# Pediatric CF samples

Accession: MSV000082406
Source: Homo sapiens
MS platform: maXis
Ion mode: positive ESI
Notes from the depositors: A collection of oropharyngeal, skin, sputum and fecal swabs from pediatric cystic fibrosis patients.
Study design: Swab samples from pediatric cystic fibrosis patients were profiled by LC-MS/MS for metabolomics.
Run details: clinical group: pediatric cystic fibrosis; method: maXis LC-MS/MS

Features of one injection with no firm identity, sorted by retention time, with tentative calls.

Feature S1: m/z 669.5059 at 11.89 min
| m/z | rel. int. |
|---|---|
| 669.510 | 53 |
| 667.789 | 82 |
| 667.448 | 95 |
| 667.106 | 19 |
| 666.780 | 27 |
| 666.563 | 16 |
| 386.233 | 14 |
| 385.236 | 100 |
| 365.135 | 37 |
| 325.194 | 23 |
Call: Tentative composition C42H69O6+. This scan alone may not settle the call.

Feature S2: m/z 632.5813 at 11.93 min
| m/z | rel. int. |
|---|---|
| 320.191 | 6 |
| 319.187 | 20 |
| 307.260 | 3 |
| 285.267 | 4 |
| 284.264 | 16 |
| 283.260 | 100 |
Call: Composition C37H78NO6+; not identified further. This scan alone may not settle the call. Some main peaks are unassigned, so the spectrum may be mixed.

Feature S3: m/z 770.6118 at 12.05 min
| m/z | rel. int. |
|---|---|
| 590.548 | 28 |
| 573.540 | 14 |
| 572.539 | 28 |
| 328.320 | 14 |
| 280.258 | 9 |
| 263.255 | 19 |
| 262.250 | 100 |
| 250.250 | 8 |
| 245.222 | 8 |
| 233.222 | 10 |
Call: Composition C44H84NO9+; not identified further. This scan alone may not settle the call. Some main peaks are unassigned, so the spectrum may be mixed.

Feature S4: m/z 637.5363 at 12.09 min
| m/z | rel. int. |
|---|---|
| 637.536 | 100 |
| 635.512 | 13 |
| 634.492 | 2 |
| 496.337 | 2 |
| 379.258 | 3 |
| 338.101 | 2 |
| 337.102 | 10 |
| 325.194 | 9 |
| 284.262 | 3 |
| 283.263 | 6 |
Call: Tentative composition C39H73O6+. This scan alone may not settle the call.

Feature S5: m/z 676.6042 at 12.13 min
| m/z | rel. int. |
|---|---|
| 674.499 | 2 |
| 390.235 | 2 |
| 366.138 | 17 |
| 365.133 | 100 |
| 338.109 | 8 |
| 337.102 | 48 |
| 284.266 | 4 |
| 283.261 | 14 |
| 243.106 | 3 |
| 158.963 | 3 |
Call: Tentative composition C39H82NO7+.

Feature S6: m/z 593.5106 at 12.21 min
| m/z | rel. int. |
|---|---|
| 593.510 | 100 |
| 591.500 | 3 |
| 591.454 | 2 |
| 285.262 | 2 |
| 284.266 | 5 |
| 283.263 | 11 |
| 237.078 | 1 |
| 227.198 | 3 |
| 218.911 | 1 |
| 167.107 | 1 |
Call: Tentative composition C35H70NaO5+. Another ion of the same compound would help confirm this.

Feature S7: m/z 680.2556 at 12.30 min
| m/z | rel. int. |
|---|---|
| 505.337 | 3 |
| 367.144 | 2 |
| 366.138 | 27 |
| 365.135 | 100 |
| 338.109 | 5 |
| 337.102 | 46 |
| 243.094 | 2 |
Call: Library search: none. Ranked ion formulas (unconfirmed): C36H39N3NaO9+, score 0.09.

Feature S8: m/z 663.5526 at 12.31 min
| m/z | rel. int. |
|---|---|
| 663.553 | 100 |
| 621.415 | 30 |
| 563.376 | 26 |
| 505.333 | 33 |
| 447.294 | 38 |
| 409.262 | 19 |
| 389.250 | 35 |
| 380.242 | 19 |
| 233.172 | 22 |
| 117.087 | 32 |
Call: Tentative composition C41H75O6+. This scan alone may not settle the call. Some main peaks are unassigned, so the spectrum may be mixed.

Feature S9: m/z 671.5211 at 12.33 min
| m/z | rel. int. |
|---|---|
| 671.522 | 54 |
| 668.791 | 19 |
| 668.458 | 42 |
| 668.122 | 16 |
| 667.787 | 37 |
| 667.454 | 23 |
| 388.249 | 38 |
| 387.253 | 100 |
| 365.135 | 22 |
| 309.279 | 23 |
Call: Tentative composition C42H71O6+.

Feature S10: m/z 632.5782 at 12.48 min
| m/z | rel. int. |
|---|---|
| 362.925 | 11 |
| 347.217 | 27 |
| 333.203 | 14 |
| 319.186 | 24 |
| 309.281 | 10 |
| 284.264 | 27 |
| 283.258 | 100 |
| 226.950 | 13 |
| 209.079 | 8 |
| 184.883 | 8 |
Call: Composition C37H78NO6+; not identified further. This scan alone may not settle the call. Some main peaks are unassigned, so the spectrum may be mixed.

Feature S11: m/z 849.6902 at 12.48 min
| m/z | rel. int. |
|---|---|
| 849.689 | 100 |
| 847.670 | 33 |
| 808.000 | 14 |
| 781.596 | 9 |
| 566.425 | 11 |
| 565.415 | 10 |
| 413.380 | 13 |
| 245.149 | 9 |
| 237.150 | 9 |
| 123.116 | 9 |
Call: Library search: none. No confident formula. Fragments with one fitting formula: 123.116 C9H15+.

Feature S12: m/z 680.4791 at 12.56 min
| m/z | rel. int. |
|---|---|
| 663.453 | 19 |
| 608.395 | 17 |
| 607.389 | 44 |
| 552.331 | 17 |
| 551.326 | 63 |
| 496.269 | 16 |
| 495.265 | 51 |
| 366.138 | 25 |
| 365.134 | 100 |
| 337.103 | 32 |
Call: Tentative composition C42H67NO4P+. This scan alone may not settle the call.

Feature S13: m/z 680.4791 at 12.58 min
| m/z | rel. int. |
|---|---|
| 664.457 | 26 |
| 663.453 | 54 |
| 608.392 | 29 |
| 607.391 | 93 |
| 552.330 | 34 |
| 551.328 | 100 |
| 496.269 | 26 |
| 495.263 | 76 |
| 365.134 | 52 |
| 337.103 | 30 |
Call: Likely Tris(2,4-di-tert-butylphenyl)phosphate, CC(C)(C)c1ccc(OP(=O)(Oc2ccc(C(C)(C)C)cc2C(C)(C)C)Oc2ccc(C(C)(C)C)cc2C(C)(C)C)c(C(C)(C)C)c1 (C42H63O4P, [M+NH4]+). Class: Organic phosphoric acids and derivatives. This scan alone may not settle the call. Confidence 0.75.
Assigned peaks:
  495.263: C30H40O4P+
  551.328: C34H48O4P+
  607.391: C38H56O4P+
  663.453: C42H64O4P+
Structure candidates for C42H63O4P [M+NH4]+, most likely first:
  Tris(2,4-di-tert-butylphenyl)phosphate, CC(C)(C)c1ccc(OP(=O)(Oc2ccc(C(C)(C)C)cc2C(C)(C)C)Oc2ccc(C(C)(C)C)cc2C(C)(C)C)c(C(C)(C)C)c1: 75%
  other: 25%

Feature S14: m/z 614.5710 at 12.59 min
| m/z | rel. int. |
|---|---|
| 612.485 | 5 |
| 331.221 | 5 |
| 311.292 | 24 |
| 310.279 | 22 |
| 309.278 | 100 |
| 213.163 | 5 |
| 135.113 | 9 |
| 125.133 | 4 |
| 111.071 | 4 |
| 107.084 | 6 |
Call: Likely formula C37H72O5 ([M+NH4]+, ion C37H76NO5+). Confidence 0.79.
Assigned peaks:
  125.133: C9H17+
  213.163: C16H21+
  309.278: C20H37O2+
  311.292: C20H39O2+

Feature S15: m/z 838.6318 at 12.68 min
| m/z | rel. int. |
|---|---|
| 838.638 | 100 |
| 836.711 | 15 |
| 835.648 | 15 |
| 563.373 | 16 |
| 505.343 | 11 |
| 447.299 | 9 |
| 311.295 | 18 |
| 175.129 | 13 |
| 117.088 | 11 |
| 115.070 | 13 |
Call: Tentative composition C46H89NNaO10+. Another ion of the same compound would help confirm this.

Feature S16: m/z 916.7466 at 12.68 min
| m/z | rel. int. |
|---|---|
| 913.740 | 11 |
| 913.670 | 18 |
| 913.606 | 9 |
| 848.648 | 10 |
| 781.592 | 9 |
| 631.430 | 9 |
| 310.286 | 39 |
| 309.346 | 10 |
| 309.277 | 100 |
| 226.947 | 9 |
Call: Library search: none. No confident formula.

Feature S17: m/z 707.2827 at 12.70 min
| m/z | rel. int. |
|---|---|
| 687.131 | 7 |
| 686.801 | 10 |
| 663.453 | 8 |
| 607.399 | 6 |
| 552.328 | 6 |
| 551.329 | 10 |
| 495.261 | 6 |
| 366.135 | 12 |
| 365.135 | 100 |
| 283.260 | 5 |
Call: Tentative composition C40H44NaO10+. This scan alone may not settle the call. Confidence 0.75.
Assigned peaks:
  365.135: C20H22NaO5+

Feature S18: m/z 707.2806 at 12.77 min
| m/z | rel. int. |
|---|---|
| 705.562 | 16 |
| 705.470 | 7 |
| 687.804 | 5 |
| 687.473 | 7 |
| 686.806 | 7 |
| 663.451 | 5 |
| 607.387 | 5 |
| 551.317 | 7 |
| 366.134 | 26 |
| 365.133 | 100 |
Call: Tentative composition C40H44NaO10+. Confidence 0.58.

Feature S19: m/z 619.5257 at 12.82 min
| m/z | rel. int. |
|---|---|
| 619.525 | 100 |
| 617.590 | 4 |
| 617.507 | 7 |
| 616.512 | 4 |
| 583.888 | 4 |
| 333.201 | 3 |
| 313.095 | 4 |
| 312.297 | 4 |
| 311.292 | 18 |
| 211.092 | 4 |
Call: Tentative composition C39H71O5+. This scan alone may not settle the call.

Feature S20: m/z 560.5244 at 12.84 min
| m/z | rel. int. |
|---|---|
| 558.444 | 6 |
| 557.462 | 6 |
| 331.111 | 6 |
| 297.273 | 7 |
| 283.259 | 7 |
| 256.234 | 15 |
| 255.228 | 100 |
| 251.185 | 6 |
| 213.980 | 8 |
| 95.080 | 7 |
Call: Tentative composition C33H70NO5+. This scan alone may not settle the call. Some main peaks are unassigned, so the spectrum may be mixed.

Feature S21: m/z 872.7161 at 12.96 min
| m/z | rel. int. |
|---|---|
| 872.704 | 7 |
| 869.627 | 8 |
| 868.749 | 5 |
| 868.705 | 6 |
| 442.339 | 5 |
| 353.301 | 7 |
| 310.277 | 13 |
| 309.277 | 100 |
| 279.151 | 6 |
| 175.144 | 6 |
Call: Tentative composition C50H98NO10+. Confidence 0.60.
Assigned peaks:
  309.277: C20H37O2+
Structure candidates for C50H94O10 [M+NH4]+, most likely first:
  CCCCCCCCC=CCCCCCCCC(=O)OCCOCCOCCOCCOCCOCCOCCOC(=O)CCCCCCCC=CCCCCCCCC: 14%
  other: 86%

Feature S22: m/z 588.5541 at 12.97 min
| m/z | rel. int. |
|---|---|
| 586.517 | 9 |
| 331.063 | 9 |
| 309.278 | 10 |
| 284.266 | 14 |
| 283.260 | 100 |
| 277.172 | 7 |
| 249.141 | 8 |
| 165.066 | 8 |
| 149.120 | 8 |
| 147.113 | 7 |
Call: Tentative composition C35H74NO5+. This scan alone may not settle the call.

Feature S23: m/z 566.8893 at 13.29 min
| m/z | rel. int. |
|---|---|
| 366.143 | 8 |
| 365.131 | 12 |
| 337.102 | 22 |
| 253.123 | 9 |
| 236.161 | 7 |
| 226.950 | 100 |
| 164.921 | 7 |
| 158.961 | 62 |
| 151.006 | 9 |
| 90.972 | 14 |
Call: Reads as inorganic or metal-containing ion. This scan alone may not settle the call. Confidence 0.68.

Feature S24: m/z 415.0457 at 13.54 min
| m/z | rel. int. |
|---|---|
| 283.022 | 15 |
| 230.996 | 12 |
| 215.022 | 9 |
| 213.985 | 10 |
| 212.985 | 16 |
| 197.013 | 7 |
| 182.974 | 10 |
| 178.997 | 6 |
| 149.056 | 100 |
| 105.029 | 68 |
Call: Tentative composition C15H16ClN4O6S+. Class: Organonitrogen compounds. Confidence 0.69.
Assigned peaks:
  105.029: C2H5N2O3+
  149.056: C4H9N2O4+
  197.013: C6H5N4O2S+
  283.022: C10H8ClN4O4+
Structure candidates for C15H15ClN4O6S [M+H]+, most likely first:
  CCOC(=O)c1ccccc1S(=O)(=O)NC(=O)Nc1nc(Cl)cc(OC)n1: 49%
  other: 51%

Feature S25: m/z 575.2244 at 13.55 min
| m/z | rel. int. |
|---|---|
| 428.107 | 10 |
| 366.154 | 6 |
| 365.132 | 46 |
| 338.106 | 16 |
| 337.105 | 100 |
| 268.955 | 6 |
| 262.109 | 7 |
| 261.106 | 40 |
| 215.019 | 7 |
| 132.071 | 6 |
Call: Likely formula C31H36O9 ([M+Na]+, ion C31H36NaO9+). This scan alone may not settle the call. Confidence 0.74.

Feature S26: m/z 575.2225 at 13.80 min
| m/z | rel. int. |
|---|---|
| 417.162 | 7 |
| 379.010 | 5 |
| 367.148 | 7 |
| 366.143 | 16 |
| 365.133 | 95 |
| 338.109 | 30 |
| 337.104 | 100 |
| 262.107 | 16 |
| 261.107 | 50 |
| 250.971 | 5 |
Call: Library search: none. Ranked ion formulas (unconfirmed): C28H35N2O11+, score 0.11.
